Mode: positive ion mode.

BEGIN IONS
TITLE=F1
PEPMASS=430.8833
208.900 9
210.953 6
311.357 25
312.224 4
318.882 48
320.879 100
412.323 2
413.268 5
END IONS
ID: Reads as inorganic or metal-containing ion. A better scan would help confirm this. Confidence 0.78. tR 1891 s.

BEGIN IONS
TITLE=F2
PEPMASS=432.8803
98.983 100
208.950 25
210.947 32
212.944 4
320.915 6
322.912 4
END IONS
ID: Reads as inorganic or metal-containing ion. Confidence 0.80. tR 1926 s.

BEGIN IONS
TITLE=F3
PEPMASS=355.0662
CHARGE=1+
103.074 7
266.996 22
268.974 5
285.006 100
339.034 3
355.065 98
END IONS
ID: Reads as siloxane background ion. Confidence 0.95. tR 1921 s.

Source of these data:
Species: Homo sapiens
Acquired on: LTQ Orbitrap Velos
Sample metadata: strain: Calu-3; time: 7 h; treatment: pandemic H1N1 influenza virus (Cal04); extract: MPLEx chloroform/methanol, organic phase (lipids); material: cultured lung cells, lipid extract; method: lipidomics LC-MS/MS, positive mode, C18 column, LTQ Orbitrap Velos
Data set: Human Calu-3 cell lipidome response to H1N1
